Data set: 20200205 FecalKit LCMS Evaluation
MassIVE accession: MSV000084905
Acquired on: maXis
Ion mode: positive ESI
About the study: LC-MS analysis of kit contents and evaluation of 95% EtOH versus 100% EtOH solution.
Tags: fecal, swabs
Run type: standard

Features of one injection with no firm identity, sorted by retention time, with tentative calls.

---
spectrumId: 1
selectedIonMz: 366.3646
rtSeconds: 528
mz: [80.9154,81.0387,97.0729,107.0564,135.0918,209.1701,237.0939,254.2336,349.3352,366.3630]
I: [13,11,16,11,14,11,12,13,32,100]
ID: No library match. No formula scored well. Mass differences fit NH3 to 349.3352.

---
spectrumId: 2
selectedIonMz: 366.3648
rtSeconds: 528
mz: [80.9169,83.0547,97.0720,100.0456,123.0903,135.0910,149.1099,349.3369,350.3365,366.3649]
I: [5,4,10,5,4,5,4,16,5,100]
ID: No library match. No formula scored well. Mass differences fit NH3 to 349.3369.

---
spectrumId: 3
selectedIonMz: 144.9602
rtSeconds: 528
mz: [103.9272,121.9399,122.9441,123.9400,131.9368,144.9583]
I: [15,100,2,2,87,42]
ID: Likely inorganic or metal-containing ion. Estimated probability 0.80.

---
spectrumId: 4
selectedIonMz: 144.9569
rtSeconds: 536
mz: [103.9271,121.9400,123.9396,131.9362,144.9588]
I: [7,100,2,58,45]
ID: Likely inorganic or metal-containing ion. Estimated probability 0.80.

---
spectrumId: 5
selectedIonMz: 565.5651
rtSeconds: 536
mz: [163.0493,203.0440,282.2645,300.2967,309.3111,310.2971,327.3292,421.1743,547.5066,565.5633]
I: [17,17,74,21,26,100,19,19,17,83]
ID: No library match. No formula scored well.

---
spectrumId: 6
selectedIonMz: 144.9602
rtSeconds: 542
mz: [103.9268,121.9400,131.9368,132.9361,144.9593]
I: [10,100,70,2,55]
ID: Likely inorganic or metal-containing ion. Estimated probability 0.80.

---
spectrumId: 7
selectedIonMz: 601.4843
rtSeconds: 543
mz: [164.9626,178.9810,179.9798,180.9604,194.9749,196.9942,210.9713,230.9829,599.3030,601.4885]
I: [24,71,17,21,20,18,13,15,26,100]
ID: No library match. No formula scored well.

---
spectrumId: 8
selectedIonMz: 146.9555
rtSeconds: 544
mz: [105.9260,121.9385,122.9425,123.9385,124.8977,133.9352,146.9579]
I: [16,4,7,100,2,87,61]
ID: Likely inorganic or metal-containing ion. Estimated probability 0.80.

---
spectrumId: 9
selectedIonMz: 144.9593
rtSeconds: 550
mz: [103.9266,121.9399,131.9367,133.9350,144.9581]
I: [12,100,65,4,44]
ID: Likely inorganic or metal-containing ion. Estimated probability 0.80.

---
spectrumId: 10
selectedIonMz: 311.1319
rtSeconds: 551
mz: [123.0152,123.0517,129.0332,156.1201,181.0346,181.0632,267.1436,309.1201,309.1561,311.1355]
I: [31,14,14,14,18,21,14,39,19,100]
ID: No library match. No formula scored well.

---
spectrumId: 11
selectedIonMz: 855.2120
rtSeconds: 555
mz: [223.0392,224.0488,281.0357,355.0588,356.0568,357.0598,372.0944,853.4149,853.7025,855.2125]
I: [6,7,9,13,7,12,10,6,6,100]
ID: Ion formula probably C42H40NaO18+. A better scan would help confirm this. Estimated probability 0.77.

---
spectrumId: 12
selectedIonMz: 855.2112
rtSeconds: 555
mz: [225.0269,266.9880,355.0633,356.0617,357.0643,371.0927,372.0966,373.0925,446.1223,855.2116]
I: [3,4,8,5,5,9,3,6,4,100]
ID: Ion formula probably C42H40NaO18+. A better scan would help confirm this. Estimated probability 0.77.

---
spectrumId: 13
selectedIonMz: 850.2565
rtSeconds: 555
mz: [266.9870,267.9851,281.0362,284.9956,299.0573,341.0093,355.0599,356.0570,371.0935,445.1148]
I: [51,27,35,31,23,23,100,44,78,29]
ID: Ion formula probably C42H44NO18+. This ion alone may not settle the call. Estimated probability 0.74.

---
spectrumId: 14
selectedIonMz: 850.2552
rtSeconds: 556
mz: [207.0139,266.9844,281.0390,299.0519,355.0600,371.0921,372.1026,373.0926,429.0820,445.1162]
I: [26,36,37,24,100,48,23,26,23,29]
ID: Ion formula probably C42H44NO18+. This ion alone may not settle the call. Estimated probability 0.72.

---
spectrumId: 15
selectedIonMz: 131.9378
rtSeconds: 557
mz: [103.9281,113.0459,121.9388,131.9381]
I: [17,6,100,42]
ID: Likely inorganic or metal-containing ion. A better scan would help confirm this. Estimated probability 0.78.

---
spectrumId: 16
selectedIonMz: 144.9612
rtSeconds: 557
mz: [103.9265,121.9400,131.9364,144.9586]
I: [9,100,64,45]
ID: Likely inorganic or metal-containing ion. Estimated probability 0.80.

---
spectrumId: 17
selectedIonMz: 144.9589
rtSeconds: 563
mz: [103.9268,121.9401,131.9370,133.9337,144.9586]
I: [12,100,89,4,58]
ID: Likely inorganic or metal-containing ion. Estimated probability 0.80.

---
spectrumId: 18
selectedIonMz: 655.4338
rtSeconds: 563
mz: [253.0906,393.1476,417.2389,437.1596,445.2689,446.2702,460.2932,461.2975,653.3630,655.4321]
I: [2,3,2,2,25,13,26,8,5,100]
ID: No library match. No formula scored well.

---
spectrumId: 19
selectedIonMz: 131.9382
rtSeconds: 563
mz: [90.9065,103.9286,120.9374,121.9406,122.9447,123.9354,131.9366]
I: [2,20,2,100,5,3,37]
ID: Likely inorganic or metal-containing ion. A better scan would help confirm this. Estimated probability 0.50.

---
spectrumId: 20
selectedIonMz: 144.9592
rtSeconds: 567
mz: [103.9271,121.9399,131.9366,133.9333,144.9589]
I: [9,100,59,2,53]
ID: Likely inorganic or metal-containing ion. Estimated probability 0.80.

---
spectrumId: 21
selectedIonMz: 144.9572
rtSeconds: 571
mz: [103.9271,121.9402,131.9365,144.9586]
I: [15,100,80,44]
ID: Likely inorganic or metal-containing ion. Estimated probability 0.80.

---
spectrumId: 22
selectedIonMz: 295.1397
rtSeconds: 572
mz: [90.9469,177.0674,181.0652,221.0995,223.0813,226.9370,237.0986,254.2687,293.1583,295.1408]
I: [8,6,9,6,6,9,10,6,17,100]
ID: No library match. No formula scored well.

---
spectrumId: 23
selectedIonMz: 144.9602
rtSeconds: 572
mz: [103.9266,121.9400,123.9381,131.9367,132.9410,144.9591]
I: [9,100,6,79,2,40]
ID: Likely inorganic or metal-containing ion. Estimated probability 0.80.

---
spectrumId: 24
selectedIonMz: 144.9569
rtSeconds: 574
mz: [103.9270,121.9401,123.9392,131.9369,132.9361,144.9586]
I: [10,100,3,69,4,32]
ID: Likely inorganic or metal-containing ion. Estimated probability 0.80.

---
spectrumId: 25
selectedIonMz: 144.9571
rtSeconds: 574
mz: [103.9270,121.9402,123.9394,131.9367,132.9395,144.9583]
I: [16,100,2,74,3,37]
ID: Likely inorganic or metal-containing ion. Estimated probability 0.80.

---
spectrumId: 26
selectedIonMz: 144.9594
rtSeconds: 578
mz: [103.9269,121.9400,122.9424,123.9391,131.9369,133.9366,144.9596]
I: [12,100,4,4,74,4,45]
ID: Likely inorganic or metal-containing ion. Estimated probability 0.80.

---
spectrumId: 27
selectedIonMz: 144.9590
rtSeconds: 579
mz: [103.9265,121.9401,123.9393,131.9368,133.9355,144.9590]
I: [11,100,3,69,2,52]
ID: Likely inorganic or metal-containing ion. Estimated probability 0.80.

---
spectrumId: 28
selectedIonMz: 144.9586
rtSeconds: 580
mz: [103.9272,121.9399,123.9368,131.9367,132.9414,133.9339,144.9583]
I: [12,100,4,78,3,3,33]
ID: Likely inorganic or metal-containing ion. Estimated probability 0.80.

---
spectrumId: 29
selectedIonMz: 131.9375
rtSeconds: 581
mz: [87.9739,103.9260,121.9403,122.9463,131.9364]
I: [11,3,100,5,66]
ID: Likely inorganic or metal-containing ion. Estimated probability 0.80.

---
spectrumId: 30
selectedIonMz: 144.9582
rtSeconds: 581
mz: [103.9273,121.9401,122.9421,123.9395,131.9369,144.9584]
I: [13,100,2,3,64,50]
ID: Likely inorganic or metal-containing ion. Estimated probability 0.80.
